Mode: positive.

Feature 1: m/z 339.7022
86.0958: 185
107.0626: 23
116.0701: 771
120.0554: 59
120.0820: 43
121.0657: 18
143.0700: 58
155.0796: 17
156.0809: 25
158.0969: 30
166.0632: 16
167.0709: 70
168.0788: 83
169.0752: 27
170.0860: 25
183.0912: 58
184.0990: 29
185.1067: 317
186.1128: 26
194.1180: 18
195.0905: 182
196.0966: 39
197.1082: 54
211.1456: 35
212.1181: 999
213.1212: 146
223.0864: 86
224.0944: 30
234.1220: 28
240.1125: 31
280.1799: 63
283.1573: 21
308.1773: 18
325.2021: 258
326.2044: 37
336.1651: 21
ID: By mass alone: 120.0554 C6H6N3+, 116.0701 C5H10NO2+, 86.0958 C5H12N+. No confident formula. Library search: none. RT = 172 s

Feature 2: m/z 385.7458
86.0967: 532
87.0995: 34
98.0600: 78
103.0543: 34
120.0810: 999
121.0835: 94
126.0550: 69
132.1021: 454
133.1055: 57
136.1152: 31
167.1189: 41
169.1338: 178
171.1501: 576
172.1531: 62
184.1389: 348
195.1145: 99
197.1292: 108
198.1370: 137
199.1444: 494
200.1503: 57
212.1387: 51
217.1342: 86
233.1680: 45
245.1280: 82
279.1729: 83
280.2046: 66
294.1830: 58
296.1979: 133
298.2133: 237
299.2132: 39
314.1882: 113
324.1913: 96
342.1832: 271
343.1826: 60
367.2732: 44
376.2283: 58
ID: By mass alone: 132.1021 C6H14NO2+, 126.0550 C6H8NO2+, 98.0600 C5H8NO+, 86.0967 C5H12N+. No confident formula. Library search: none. RT = 173 s

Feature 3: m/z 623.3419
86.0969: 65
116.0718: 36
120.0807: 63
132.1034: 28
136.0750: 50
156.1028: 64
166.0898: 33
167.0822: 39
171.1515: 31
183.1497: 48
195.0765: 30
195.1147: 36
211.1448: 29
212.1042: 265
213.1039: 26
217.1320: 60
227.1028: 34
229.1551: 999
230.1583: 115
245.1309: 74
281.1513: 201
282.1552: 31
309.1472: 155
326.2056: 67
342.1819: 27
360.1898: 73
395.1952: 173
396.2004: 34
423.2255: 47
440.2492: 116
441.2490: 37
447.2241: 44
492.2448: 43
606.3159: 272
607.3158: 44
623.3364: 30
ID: C29H47N6O9+; most likely C29H46N6O9 as [M+H]+. No structure assigned. RT = 174 s

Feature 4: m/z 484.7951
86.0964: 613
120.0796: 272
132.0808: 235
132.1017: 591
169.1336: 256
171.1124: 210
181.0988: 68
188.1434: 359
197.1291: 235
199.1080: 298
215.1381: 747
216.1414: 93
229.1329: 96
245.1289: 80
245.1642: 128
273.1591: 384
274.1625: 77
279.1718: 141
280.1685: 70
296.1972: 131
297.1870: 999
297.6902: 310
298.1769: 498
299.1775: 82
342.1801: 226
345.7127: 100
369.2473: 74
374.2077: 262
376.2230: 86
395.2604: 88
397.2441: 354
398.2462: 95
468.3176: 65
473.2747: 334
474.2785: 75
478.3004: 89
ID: By mass alone: 171.1124 C8H15N2O2+, 169.1336 C9H17N2O+, 132.1017 C6H14NO2+, 132.0808 C9H10N+, 86.0964 C5H12N+. No confident formula. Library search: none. RT = 174 s

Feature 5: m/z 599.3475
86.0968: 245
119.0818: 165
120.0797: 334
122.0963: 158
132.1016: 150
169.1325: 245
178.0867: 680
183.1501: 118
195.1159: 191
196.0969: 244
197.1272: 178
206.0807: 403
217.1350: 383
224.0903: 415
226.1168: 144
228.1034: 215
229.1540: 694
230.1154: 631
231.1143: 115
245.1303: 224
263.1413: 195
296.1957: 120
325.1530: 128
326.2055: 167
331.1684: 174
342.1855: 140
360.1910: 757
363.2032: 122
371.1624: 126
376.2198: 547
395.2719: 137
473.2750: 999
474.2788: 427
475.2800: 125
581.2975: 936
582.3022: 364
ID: By mass alone: 132.1016 C6H14NO2+, 122.0963 C8H12N+, 86.0968 C5H12N+. No confident formula. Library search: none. RT = 175 s

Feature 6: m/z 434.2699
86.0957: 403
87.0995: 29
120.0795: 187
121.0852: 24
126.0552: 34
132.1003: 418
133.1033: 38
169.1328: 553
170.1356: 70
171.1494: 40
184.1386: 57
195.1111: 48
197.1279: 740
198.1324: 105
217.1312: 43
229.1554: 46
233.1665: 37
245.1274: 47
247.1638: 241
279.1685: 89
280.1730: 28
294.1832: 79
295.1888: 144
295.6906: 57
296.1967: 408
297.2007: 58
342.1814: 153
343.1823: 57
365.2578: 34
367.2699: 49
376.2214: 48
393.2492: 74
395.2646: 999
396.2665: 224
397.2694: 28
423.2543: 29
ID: By mass alone: 169.1328 C9H17N2O+, 86.0957 C5H12N+. No confident formula. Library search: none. RT = 175 s

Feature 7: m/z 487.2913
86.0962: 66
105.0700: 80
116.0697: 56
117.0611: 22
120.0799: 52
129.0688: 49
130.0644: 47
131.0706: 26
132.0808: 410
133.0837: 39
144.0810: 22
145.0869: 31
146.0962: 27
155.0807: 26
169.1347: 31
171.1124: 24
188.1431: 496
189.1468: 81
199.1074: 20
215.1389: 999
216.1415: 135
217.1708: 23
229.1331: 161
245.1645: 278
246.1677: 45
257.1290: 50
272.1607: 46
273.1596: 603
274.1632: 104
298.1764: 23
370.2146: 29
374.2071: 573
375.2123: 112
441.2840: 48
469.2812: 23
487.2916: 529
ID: C26H39N4O5+; most likely C26H38N4O5 as [M+H]+. No structure assigned. RT = 176 s.
Peak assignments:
  m/z 86.0962 C5H12N+
  m/z 105.0700 C8H9+
  m/z 116.0697 C5H10NO2+
  m/z 129.0688 C10H9+
  m/z 130.0644 C9H8N+
  m/z 132.0808 C9H10N+
  m/z 188.1431 C13H18N+
  m/z 215.1389 C10H19N2O3+
  m/z 229.1331 C14H17N2O+
  m/z 245.1645 C15H21N2O+
  m/z 273.1596 C16H21N2O2+
  m/z 374.2071 C20H28N3O4+ (C6H11NO lost)
  m/z 441.2840 C25H37N4O3+ (CH2O2 lost)
  m/z 487.2916 precursor

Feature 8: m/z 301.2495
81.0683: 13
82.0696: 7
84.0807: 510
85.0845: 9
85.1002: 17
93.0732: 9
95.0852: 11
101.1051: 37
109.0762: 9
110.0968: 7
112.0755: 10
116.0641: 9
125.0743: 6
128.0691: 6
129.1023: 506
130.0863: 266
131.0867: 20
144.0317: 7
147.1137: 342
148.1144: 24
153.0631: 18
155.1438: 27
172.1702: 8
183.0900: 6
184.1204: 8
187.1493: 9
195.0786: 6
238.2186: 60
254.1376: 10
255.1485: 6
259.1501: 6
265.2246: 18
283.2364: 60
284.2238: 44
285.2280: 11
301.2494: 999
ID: Tentatively Lys-C10:0, CCCCCCCCCC(=O)NC(CCCCN)C(=O)O (C16H32N2O3, [M+H]+). RT = 177 s.
Peak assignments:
  m/z 84.0807 C5H10N+
  m/z 129.1023 C6H13N2O+ (C10H20O2 lost)
  m/z 130.0863 C6H12NO2+ (C10H21NO lost)
  m/z 283.2364 C16H31N2O2+ (H2O lost)
  m/z 301.2494 precursor
Structure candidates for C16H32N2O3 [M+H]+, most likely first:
  Lys-C10:0, CCCCCCCCCC(=O)NC(CCCCN)C(=O)O, p=0.64
  none of these, p=0.36

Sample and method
Organism listed for the study: Homo sapiens
Acquired on: maXis
Preparation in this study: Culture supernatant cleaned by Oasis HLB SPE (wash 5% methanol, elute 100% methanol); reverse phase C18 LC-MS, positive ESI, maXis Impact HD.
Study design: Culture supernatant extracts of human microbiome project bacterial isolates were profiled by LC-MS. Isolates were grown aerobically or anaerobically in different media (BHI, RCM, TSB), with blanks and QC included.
Sample: medium: tryptic soy broth; material: culture supernatant; extract: SPE, 100% methanol elution; setting: aerobic; method: C18 reverse phase, positive ESI, maXis Impact HD; strain: Staphylococcus capitis SK14
Project: HMP cultures full set
Repository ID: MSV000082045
